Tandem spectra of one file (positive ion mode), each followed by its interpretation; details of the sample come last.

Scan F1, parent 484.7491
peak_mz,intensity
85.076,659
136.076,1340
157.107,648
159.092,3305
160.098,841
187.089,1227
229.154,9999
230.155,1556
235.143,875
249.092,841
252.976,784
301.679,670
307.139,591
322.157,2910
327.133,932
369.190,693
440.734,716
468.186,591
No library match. No confident formula. Low-mass fragments fit 159.092 C10H11N2+, 136.076 C8H10NO+, 85.076 C4H9N2+. Commonly read as 159.092 (tryptophan immonium), though other structures fit. It comes off at 3.3 min.

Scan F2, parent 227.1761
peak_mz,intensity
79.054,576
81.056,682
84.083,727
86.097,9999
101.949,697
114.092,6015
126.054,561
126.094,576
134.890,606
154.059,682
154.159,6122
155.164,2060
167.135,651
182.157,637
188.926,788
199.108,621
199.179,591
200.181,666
The ion is C12H23N2O2+. Likely class: Carboxylic acids and derivatives. This scan alone may not settle the call. Estimated probability 0.97. It comes off at 3.2 min.
Peak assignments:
79.054: C6H7+ (loss of C6H16N2O2)
86.097: C5H12N+ (loss of C7H11NO2)
114.092: C6H12NO+ (loss of C6H11NO)
126.054: C6H8NO2+ (loss of C6H15N)
154.159: C10H20N+ (loss of C2H3NO2)

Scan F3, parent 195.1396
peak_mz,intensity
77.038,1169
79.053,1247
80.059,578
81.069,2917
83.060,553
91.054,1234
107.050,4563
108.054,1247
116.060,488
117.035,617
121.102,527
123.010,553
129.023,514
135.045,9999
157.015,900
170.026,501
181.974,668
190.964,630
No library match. No confident formula. Low-mass fragments fit 121.102 C9H13+, 107.050 C7H7O+. It comes off at 4.1 min.

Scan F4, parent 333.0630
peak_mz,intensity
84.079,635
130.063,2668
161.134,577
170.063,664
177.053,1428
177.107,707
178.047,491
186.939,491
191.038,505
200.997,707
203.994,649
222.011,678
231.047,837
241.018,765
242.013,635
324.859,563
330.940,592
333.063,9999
[M+Na]+ of C12H14N4O4S; best candidate, uncertain: Sulfadimethoxine, COc1cc(NS(=O)(=O)c2ccc(N)cc2)nc(OC)n1. Likely class: Benzene and substituted derivatives. Another ion of the same compound would help confirm this. Estimated probability 0.50. It comes off at 3.4 min.
Peak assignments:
130.063: C7H9NNa+
170.063: C8H12NOS+ (loss of C4H2N3NaO3)
177.053: C8H10NaO3+ (loss of C4H4N4OS)
178.047: C7H9NNaO3+ (loss of C5H5N3OS)
203.994: C4H4N4O4S+•
231.047: C11H9N3OS+•
333.063: C12H14N4NaO4S+ precursor

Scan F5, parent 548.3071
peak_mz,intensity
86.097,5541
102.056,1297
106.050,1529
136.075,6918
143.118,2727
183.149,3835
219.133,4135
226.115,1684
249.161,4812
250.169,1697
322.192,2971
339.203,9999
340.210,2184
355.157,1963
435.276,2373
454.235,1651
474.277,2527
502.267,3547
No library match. No confident formula. Losses from the precursor: C2H6O to 502.267. Low-mass fragments fit 106.050 C3H8NO3+, 102.056 C4H8NO2+, 86.097 C5H12N+. Commonly read as 86.097 (leucine or isoleucine immonium), though other structures fit. It comes off at 3.1 min.

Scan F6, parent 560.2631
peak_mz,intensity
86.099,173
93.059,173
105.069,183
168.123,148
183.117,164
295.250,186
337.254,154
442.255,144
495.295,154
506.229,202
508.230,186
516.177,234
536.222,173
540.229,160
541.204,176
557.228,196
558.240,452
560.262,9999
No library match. No confident formula. Losses from the precursor: 3 H2O to 506.229. Low-mass fragments fit 105.069 C8H9+. It comes off at 4.0 min.

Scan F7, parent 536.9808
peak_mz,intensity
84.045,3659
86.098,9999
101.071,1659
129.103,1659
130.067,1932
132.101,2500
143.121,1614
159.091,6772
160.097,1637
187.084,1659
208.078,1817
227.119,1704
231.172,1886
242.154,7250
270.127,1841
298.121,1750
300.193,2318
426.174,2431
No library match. No confident formula. Low-mass fragments fit 159.091 C10H11N2+, 129.103 C6H13N2O+, 101.071 C4H9N2O+, 84.045 C4H6NO+. Commonly read as 159.091 (tryptophan immonium), 84.045 (glutamate or glutamine fragment), though other structures fit. It comes off at 3.1 min.

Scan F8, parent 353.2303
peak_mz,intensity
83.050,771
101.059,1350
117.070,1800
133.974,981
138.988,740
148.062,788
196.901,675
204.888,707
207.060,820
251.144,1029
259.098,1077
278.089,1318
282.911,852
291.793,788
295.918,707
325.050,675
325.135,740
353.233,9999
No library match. No confident formula. Low-mass fragments fit 117.070 C9H9+, 83.050 C5H7O+. It comes off at 4.1 min.

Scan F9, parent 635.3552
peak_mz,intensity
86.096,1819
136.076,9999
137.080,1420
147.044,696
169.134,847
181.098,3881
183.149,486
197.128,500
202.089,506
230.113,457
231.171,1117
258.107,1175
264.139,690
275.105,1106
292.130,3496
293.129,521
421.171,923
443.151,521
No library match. No confident formula. Low-mass fragments fit 169.134 C9H17N2O+, 136.076 C8H10NO+, 86.096 C5H12N+. Commonly read as 136.076 (tyrosine immonium), 86.096 (leucine or isoleucine immonium), though other structures fit. It comes off at 3.3 min.

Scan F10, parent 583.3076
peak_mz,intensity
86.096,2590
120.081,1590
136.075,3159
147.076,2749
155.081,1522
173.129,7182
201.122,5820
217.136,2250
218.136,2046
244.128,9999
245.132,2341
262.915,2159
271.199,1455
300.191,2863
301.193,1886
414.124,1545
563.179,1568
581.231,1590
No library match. No confident formula. Low-mass fragments fit 147.076 C5H11N2O3+, 120.081 C8H10N+, 86.096 C5H12N+. Commonly read as 120.081 (phenylalanine immonium), 86.096 (leucine or isoleucine immonium), though other structures fit. It comes off at 3.2 min.

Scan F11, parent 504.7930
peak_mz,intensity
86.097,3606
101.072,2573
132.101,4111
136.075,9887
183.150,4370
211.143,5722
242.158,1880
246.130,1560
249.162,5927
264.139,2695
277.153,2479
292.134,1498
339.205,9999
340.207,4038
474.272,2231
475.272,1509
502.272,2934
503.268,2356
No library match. No confident formula. Low-mass fragments fit 86.097 C5H12N+. Commonly read as 86.097 (leucine or isoleucine immonium), though other structures fit. It comes off at 3.3 min.

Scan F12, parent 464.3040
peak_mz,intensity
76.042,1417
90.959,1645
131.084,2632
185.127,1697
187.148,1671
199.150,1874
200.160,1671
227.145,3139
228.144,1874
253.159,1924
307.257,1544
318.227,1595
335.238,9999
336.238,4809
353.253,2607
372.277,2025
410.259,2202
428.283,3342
The ion is C26H42NO6+. This scan alone may not settle the call. It comes off at 3.8 min.

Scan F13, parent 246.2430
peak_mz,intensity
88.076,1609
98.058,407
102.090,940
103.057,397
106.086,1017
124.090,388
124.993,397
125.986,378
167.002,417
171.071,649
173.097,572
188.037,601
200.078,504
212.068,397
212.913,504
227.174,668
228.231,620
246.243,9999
The ion is C14H32NO2+. It comes off at 3.6 min.

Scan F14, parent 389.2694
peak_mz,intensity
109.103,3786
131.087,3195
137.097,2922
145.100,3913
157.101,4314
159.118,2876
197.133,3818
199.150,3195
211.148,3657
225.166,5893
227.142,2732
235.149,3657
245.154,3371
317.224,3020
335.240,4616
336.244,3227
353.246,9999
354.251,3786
The ion is C24H37O4+. It comes off at 4.4 min.

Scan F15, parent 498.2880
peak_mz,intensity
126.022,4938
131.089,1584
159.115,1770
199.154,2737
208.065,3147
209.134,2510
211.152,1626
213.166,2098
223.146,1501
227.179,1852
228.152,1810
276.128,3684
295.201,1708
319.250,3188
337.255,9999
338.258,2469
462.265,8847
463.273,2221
Likely formula C26H43NO6S ([M+H]+, ion C26H44NO6S+). Likely class: Steroids and steroid derivatives. Estimated probability 0.73. It comes off at 4.0 min.
Peak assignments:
126.022: C2H8NO3S+
131.089: C7H15S+
208.065: C7H14NO4S+
211.152: C13H23S+
213.166: C13H25S+
227.179: C17H23+
228.152: C16H20O+•
319.250: C20H33NO2+•
337.255: C21H37OS+ (loss of C5H7NO5)
462.265: C26H40NO4S+ (loss of 2 H2O)
463.273: C26H41NO4S+•

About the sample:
Source: Cutibacterium acnes
MS platform: maXis
Study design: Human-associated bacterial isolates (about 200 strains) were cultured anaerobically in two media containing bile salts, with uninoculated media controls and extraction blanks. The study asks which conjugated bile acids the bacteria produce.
Material: bacterial culture
Extract: methanol
Time: 72 h anaerobic incubation
Medium: fecal culture medium with bile salts
Method: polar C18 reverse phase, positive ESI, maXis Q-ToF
Strain: Propionibacterium acnes HL002PA1
Dataset: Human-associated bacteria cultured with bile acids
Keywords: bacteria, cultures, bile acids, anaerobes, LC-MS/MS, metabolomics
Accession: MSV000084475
